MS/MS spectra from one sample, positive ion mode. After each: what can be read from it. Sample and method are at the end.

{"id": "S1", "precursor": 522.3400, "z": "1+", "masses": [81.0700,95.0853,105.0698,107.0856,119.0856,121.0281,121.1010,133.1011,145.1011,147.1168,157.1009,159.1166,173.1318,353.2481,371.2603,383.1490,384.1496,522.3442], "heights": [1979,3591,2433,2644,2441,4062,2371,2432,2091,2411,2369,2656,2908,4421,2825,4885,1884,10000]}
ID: Best ion formula, uncertain: C29H48NO7+. Retention time: 3.4 min.
Peak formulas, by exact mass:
81.0700 C6H9+
95.0853 C7H11+
105.0698 C8H9+
107.0856 C8H11+
119.0856 C9H11+
121.0281 C7H5O2+
145.1011 C11H13+
147.1168 C11H15+
157.1009 C12H13+
159.1166 C12H15+
173.1318 C13H17+
522.3442 C29H48NO7+ (precursor)

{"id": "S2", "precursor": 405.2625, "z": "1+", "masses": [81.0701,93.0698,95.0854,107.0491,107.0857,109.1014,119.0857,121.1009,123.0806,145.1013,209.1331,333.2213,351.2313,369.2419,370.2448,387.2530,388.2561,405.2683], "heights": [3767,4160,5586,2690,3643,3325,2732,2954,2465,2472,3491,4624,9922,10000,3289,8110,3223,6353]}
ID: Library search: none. Formula: undetermined. Mass differences fit H2O to 387.2530, 2 H2O to 369.2419, 3 H2O to 351.2313. Small ions: 145.1013 C11H13+, 119.0857 C9H11+, 109.1014 C8H13+, 107.0857 C8H11+, 95.0854 C7H11+, 93.0698 C7H9+, 81.0701 C6H9+. Retention time: 3.4 min.

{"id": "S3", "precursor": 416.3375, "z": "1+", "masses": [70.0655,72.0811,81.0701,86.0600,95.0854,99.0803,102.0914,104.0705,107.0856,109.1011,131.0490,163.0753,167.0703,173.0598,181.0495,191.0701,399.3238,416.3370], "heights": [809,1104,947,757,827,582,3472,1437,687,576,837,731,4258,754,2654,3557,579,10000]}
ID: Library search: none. Formula: undetermined. Small ions: 109.1011 C8H13+, 107.0856 C8H11+, 104.0705 C4H10NO2+, 95.0854 C7H11+, 86.0600 C4H8NO+, 81.0701 C6H9+, 72.0811 C4H10N+, 70.0655 C4H8N+. Commonly read as 70.0655 (proline immonium), though other structures fit. Retention time: 3.4 min.

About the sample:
Source: Mus musculus
MS platform: Q Exactive
Study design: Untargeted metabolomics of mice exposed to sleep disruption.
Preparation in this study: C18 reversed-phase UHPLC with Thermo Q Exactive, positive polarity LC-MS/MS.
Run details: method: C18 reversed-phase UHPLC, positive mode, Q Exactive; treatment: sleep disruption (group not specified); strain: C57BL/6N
Data set: ONR MouseStudy
